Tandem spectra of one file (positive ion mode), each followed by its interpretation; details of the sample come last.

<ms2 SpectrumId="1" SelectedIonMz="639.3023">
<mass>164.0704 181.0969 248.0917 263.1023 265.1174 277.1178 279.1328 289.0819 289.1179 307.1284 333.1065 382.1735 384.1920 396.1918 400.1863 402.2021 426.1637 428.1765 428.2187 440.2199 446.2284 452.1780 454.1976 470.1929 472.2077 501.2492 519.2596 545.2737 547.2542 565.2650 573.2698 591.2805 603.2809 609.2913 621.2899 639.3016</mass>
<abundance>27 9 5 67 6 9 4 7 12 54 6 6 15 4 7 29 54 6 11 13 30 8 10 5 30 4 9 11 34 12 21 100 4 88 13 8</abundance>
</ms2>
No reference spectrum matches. Ranked ion formulas (unconfirmed): C33H43N4O9+ 0.16. Neutral losses: H2O to 621.2899, CH2O to 609.2913. RT = 5.0 min

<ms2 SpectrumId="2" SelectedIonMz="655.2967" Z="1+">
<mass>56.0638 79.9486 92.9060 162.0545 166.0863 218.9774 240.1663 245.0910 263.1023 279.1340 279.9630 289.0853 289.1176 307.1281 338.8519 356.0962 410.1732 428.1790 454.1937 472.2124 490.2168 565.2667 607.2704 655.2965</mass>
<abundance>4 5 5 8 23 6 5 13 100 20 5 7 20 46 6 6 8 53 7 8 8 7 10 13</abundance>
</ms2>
Tentative composition C32H47O14+. This scan alone may not settle the call. Some main peaks are unassigned, so the spectrum may be mixed. RT = 4.8 min

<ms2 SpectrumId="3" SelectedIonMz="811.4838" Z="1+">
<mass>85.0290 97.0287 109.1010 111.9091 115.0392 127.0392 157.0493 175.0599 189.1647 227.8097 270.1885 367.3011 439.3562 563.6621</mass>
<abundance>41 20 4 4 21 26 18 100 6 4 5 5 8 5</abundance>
<annotation>"C4H5O2+" "C5H5O2+" "C8H13+" "" "C5H7O3+" "C6H7O3+" "C7H9O4+" "C7H11O5+" "C14H21+" "" "" "C26H39O+" "C30H47O2+" ""</annotation>
</ms2>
Ion C43H71O14+, likely [M+H]+ of C43H70O14; structure open. Confidence 0.72. RT = 5.6 min

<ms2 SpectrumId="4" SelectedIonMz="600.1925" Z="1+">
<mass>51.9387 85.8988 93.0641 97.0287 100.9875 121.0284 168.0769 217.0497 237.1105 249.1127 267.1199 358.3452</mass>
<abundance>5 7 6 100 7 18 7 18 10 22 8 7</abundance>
<annotation>"" "" "" "C5H5O2+" "C3HO4+" "C7H5O2+" "" "C12H9O4+" "" "C14H17O4+" "" ""</annotation>
</ms2>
Ion C26H34NO15+, likely [M+NH4]+ of C26H30O15; structure open. Confidence 0.89. RT = 4.6 min

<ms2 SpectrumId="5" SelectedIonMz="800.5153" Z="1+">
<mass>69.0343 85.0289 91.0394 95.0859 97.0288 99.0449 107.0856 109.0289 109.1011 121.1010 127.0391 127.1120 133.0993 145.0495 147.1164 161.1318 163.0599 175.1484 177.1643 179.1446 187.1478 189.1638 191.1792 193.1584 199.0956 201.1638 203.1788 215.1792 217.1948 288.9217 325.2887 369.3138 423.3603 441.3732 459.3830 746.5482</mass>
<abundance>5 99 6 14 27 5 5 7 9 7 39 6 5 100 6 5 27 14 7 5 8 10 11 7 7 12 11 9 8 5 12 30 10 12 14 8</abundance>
<annotation>"C4H5O+" "C4H5O2+" "C3H7O3+" "C7H11+" "C5H5O2+" "C5H7O2+" "C8H11+" "C6H5O2+" "C8H13+" "C9H13+" "C6H7O3+" "C8H15O+" "" "C6H9O4+" "C11H15+" "C12H17+" "C6H11O5+" "C13H19+" "C13H21+" "" "C14H19+" "C14H21+" "C14H23+" "C13H21O+" "C10H15O4+" "C15H21+" "C15H23+" "C16H23+" "C16H25+" "" "C24H37+" "C26H41O+" "C30H47O+" "C30H49O2+" "C30H51O3+" ""</annotation>
</ms2>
Ion C42H74NO13+, likely [M+NH4]+ of C42H70O13; structure open. Confidence 0.83. RT = 5.5 min.
Ranked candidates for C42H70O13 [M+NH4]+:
0.30 CC1(CO)CCC2(C)CCC3(C)C(=CC(O)C4C5(C)CCC(OC6OC(CO)C(O)C(O)C6OC6OC(CO)C(O)C(O)C6O)C(C)(C)C5CCC43C)C2C1
0.09 CC(CC=CC(C)(C)O)C1CCC2(C)C3CC=C4C(CCC(OC5OC(COC6OC(CO)C(O)C(O)C6O)C(O)C(O)C5O)C4(C)C)C3(C)C(O)CC12C
0.08 CC1(C)CC2C3=CCC4C5(C)CCC(OC6OC(COC7OC(CO)C(O)C(O)C7O)C(O)C(O)C6O)C(C)(C)C5CCC4(C)C3(C)CCC2(C)C(O)C1O
0.53 not listed

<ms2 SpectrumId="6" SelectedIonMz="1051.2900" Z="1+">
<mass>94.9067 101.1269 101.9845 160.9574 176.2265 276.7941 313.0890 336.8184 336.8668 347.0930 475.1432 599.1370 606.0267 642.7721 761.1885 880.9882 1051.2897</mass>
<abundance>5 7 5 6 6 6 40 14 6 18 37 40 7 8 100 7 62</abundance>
<annotation>"" "" "" "" "" "" "" "" "" "C21H15O5+" "C20H27O13+" "C29H27O14+" "" "" "C35H37O19+" "" "precursor"</annotation>
</ms2>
Tentatively CC1OC(OCC2OC(Oc3c(-c4ccc(O)c(O)c4)oc4cc(O)cc(O)c4c3=O)C(OC3OC(CO)C(O)C(O)C3O)C(O)C2O)C(OC(=O)C=Cc2ccc(O)cc2)C(OC2OCC(O)C(O)C2O)C1O or a related isomer (C47H54O27, [M+H]+). This scan alone may not settle the call. Confidence 0.52. RT = 4.8 min

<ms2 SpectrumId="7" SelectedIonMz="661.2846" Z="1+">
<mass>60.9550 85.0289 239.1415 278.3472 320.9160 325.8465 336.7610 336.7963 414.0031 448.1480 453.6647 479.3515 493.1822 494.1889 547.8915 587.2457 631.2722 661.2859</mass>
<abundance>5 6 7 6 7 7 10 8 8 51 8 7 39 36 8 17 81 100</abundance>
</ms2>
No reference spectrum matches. Formula: undetermined. Neutral losses: CH2O to 631.2722. Low-mass fragments fit 85.0289 C4H5O2+. RT = 5.0 min

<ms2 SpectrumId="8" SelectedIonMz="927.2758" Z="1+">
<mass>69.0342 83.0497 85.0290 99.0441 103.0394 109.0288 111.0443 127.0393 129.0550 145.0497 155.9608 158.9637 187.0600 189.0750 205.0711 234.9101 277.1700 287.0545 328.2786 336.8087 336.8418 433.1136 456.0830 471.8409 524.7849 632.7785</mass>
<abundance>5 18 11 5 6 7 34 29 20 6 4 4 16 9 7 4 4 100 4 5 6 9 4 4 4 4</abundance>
<annotation>"C4H5O+" "C5H7O+" "C4H5O2+" "C5H7O2+" "C4H7O3+" "C6H5O2+" "C6H7O2+" "C6H7O3+" "C6H9O3+" "C6H9O4+" "" "" "C8H11O5+" "C8H13O5+" "C8H13O6+" "" "" "C15H11O6+" "" "" "" "C21H21O10+" "" "" "" ""</annotation>
</ms2>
Ion C41H51O24+, likely [M+H]+ of C41H50O24; structure open. Likely class: Flavonoids. Confidence 0.82. RT = 4.8 min.
Ranked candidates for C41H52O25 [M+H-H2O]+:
0.15 CC(=O)OC1C(C)OC(OC2C(Oc3c(-c4ccc(O)cc4)oc4cc(OC5OC(CO)C(O)C(O)C5O)cc(O)c4c3=O)OC(COC3OC(C)C(O)C(O)C3O)C(O)C2O)C(O)C1O
0.85 not listed

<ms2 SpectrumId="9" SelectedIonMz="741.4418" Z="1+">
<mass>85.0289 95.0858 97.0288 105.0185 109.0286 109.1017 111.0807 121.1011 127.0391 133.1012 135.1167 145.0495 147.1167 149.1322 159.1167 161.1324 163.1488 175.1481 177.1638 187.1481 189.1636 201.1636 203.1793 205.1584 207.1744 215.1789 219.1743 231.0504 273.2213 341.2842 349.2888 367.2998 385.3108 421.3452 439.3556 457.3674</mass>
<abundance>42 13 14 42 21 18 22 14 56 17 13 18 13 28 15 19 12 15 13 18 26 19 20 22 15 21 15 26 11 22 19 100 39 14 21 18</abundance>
<annotation>"C4H5O2+" "C7H11+" "C5H5O2+" "C3H5O4+" "C6H5O2+" "C8H13+" "C7H11O+" "C9H13+" "C6H7O3+" "C10H13+" "C10H15+" "C6H9O4+" "C11H15+" "C11H17+" "C12H15+" "C12H17+" "C12H19+" "C13H19+" "C13H21+" "C14H19+" "C14H21+" "C15H21+" "C15H23+" "C14H21O+" "C14H23O+" "C16H23+" "C15H23O+" "C9H11O7+" "C19H29O+" "C24H37O+" "C26H37+" "C26H39O+" "C26H41O2+" "C30H45O+" "C30H47O2+" "C30H49O3+"</annotation>
</ms2>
Tentative composition C39H65O13+. Confidence 0.83. RT = 5.3 min

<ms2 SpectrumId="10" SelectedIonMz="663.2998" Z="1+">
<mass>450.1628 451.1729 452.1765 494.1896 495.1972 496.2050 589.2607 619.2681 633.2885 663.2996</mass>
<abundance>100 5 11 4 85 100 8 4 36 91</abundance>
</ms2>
Tentative composition C32H48NaO13+. This ion alone may not settle the call. RT = 4.8 min

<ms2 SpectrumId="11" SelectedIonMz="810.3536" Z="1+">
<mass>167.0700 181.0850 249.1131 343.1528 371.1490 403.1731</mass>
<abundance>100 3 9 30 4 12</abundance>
<annotation>"C9H11O3+" "" "C14H17O4+" "" "" ""</annotation>
</ms2>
Tentative composition C37H57NNaO17+. This ion alone may not settle the call. Confidence 0.60. RT = 5.4 min

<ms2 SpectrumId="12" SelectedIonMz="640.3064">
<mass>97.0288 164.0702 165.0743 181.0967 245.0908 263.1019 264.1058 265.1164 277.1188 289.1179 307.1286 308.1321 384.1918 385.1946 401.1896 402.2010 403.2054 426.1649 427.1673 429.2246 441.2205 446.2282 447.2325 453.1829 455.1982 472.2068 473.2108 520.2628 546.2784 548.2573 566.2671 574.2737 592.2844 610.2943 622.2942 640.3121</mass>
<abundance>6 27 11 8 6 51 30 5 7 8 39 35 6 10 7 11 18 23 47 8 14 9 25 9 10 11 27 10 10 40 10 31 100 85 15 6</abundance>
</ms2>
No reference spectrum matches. Formula: undetermined. Neutral losses: H2O to 622.2942, CH2O to 610.2943. Low-mass fragments fit 97.0288 C5H5O2+. RT = 4.9 min

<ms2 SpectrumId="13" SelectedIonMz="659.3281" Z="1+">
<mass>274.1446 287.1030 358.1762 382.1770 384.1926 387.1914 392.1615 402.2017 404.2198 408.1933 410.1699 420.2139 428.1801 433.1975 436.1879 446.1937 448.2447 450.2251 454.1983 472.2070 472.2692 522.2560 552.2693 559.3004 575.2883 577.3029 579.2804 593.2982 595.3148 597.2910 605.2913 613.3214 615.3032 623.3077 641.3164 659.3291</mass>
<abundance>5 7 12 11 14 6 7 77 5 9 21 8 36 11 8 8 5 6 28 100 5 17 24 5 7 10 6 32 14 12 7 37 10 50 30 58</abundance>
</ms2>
The ion is C32H51O14+. This scan alone may not settle the call. RT = 4.8 min

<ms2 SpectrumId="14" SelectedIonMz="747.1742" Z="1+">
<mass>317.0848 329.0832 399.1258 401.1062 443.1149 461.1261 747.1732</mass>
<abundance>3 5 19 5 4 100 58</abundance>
<annotation>"" "C12H18NaO9+" "C16H24NaO10+" "" "" "C17H26NaO13+" "precursor"</annotation>
</ms2>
Tentatively CC(O)(CC(=O)O)CC(=O)OCC1OC(Oc2c(-c3ccc(O)cc3)oc3cc(O)cc(O)c3c2=O)C(OC2OCC(O)(CO)C2O)C(O)C1O or a related isomer (C32H36O19, [M+Na]+). Confidence 0.52. RT = 4.7 min.
Ranked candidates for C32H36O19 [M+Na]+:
0.39 CC(O)(CC(=O)O)CC(=O)OCC1OC(Oc2c(-c3ccc(O)cc3)oc3cc(O)cc(O)c3c2=O)C(OC2OCC(O)(CO)C2O)C(O)C1O
0.61 not listed

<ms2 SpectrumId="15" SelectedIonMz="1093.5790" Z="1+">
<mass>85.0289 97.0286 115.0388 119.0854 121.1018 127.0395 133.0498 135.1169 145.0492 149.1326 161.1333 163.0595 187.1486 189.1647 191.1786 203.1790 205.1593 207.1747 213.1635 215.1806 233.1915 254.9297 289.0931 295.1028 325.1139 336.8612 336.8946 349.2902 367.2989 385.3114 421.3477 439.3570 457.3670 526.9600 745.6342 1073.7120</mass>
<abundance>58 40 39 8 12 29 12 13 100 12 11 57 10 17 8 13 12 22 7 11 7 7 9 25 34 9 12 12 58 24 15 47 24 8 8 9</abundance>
<annotation>"C4H5O2+" "C5H5O2+" "C5H7O3+" "C9H11+" "C9H13+" "C6H7O3+" "C5H9O4+" "C10H15+" "C6H9O4+" "C11H17+" "C12H17+" "C6H11O5+" "C14H19+" "C14H21+" "C14H23+" "C15H23+" "C14H21O+" "C14H23O+" "C16H21+" "" "" "" "C12H17O8+" "C11H19O9+" "C12H21O10+" "" "" "C26H37+" "C26H39O+" "C26H41O2+" "C30H45O+" "C30H47O2+" "C30H49O3+" "" "" ""</annotation>
</ms2>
Ion C53H89O23+, likely [M+H]+ of C53H88O23; structure open. Confidence 0.85. RT = 5.6 min

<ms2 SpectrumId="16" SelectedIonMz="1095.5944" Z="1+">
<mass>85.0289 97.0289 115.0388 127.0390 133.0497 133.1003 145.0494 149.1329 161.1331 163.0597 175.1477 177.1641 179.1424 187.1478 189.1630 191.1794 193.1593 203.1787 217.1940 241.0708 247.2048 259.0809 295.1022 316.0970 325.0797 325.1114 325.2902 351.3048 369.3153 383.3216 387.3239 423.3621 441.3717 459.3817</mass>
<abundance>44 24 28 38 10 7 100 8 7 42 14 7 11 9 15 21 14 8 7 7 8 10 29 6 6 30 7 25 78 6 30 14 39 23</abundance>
<annotation>"C4H5O2+" "C5H5O2+" "C5H7O3+" "C6H7O3+" "C5H9O4+" "C10H13+" "C6H9O4+" "C11H17+" "C12H17+" "C6H11O5+" "C13H19+" "C13H21+" "C12H19O+" "C14H19+" "C14H21+" "C14H23+" "C13H21O+" "C15H23+" "" "C11H13O6+" "C17H27O+" "C11H15O7+" "C11H19O9+" "" "" "C12H21O10+" "C24H37+" "C26H39+" "C26H41O+" "" "C26H43O2+" "C30H47O+" "C30H49O2+" "C30H51O3+"</annotation>
</ms2>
Tentatively CC(CCC(OC1OC(COC2OCC(O)C(O)C2O)C(O)C(O)C1O)C(C)(C)O)C1CCC2(C)C3CC=C4C(CCC(OC5OC(COC6OC(CO)C(O)C(O)C6O)C(O)C(O)C5O)C4(C)C)C3(C)C(O)CC12C or a related isomer (C53H90O23, [M+H]+). Likely class: Steroids and steroid derivatives. Confidence 0.51. RT = 5.3 min

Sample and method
Source: Asplenium musifolium
Acquired on: Orbitrap Fusion
Study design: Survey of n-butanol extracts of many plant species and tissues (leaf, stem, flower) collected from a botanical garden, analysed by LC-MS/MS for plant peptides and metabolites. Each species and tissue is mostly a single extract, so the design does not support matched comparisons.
Run details: setting: botanical garden, adult live plants; material: stem
Data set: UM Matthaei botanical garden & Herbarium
Keywords: Plant peptides
